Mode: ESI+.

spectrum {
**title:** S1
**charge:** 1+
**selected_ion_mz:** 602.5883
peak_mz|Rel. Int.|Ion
584.5550|999|C40H72O2+•
264.2664|723|
236.2339|244|
572.5436|175|C38H70NO2+
282.2608|66|
338.4027|27|
252.2369|23|
254.2773|22|
}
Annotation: Tentatively the lipid Cer 40:2;O2 (C40H77NO3, [M+H-H2O]+). This scan alone may not settle the call. Estimated probability 0.64. Observed at 1423 s.

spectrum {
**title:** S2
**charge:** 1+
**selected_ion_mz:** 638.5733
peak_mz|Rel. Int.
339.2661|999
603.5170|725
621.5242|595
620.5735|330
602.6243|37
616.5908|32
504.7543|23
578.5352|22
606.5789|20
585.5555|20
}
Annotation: Best ion formula, uncertain: C39H76NO5+. This scan alone may not settle the call. Observed at 1411 s.

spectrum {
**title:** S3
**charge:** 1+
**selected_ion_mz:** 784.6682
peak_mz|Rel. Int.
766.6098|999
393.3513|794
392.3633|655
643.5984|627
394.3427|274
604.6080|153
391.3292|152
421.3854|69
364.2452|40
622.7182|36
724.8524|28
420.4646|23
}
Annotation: Best ion formula, uncertain: C46H90NO8+. Observed at 1423 s.

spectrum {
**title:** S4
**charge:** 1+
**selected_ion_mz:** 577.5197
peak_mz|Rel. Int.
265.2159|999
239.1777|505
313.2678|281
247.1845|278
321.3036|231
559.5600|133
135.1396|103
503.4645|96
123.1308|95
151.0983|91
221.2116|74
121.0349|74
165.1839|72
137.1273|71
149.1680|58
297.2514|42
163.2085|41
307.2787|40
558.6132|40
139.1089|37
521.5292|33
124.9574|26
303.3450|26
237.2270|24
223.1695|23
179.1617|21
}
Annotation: Best ion formula, uncertain: C37H69O4+. This scan alone may not settle the call. Observed at 1408 s.

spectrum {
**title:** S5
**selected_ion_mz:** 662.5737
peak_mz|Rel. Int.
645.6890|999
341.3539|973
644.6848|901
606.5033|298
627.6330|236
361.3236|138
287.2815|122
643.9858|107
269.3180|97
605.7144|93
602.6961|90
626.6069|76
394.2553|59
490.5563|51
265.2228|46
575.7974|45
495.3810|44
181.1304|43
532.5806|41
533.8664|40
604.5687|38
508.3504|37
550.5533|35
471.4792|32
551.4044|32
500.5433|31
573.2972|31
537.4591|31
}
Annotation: Best ion formula, uncertain: C41H76NO5+. This scan alone may not settle the call. Some main peaks are unassigned, so the spectrum may be mixed. Observed at 1415 s.

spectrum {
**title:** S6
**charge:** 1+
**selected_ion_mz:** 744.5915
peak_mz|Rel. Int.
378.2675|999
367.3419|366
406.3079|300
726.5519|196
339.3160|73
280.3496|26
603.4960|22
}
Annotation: Best ion formula, uncertain: C42H83NO7P+. This scan alone may not settle the call. Observed at 1409 s.

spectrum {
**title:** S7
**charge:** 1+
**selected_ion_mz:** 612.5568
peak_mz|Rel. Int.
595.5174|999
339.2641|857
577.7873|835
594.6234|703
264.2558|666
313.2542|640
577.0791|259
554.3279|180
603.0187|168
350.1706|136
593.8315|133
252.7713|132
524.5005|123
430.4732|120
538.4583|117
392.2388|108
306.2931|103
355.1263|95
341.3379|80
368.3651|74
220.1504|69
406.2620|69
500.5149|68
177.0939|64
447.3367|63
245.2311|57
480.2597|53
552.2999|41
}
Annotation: Best ion formula, uncertain: C37H74NO5+. Observed at 1407 s.

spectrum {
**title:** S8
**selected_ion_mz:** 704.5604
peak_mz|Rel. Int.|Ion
392.2955|999|C20H43NO4P+
313.2495|217|
686.6613|188|
685.9059|53|
364.2937|53|
}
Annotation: [M+H]+ of PE O-34:1, C39H78NO7P. This scan alone may not settle the call. Estimated probability 0.92. Observed at 1398 s.

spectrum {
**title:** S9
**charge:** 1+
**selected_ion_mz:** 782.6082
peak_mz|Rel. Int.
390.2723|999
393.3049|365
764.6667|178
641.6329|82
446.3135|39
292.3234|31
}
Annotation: Best ion formula, uncertain: C45H85NO7P+. Some main peaks are unassigned, so the spectrum may be mixed. Observed at 1403 s.

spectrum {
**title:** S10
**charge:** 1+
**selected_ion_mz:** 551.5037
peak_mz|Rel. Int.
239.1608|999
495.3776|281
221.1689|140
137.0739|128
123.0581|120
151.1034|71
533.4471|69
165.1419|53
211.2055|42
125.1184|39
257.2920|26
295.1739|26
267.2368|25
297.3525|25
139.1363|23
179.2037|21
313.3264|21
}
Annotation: The ion is C35H67O4+. This scan alone may not settle the call. Some main peaks are unassigned, so the spectrum may be mixed. Observed at 1406 s.

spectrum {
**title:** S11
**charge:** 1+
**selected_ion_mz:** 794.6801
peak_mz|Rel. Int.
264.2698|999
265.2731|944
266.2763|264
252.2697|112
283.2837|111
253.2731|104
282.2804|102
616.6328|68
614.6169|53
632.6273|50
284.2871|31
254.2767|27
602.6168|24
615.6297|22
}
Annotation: Best ion formula, uncertain: C48H90NO7+. The selected precursor is its M+2 isotope peak. Observed at 1420 s.

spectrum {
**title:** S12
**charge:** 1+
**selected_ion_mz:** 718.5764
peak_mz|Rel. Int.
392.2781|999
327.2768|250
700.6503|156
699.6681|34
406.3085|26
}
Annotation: Best ion formula, uncertain: C40H81NO7P+. Observed at 1404 s.

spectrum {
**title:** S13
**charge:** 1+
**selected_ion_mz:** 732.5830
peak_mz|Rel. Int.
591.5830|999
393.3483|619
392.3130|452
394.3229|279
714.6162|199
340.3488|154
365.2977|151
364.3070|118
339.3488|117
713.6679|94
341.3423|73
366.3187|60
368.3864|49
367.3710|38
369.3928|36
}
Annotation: Best ion formula, uncertain: C41H81NO7P+. The selected precursor is its M+2 isotope peak. Observed at 1398 s.

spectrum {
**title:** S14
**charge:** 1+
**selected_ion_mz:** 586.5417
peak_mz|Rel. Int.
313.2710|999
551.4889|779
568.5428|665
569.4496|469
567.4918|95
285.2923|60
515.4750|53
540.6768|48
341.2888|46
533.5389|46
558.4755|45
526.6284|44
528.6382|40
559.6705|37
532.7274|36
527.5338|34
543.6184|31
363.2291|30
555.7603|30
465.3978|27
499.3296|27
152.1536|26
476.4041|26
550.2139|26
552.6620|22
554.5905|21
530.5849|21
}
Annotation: Best ion formula, uncertain: C35H72NO5+. Observed at 1410 s.

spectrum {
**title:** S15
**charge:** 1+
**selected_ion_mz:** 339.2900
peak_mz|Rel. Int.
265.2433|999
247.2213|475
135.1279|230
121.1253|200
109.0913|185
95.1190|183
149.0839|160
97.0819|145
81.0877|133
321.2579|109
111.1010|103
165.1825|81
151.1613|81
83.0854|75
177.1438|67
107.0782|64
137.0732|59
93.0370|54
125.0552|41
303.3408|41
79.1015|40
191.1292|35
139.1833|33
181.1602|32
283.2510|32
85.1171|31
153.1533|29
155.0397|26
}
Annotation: The ion is C21H39O3+. This scan alone may not settle the call. Some main peaks are unassigned, so the spectrum may be mixed. Observed at 1410 s.

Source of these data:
Source: Homo sapiens
Acquired on: LTQ Orbitrap Velos
Study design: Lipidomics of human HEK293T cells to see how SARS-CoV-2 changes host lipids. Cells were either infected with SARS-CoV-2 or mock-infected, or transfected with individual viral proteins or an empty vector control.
Sample metadata: strain: HEK293T-ACE2; treatment: SARS-CoV-2 infection (USA-WA1/2020); time: 24 h; material: cells
Study: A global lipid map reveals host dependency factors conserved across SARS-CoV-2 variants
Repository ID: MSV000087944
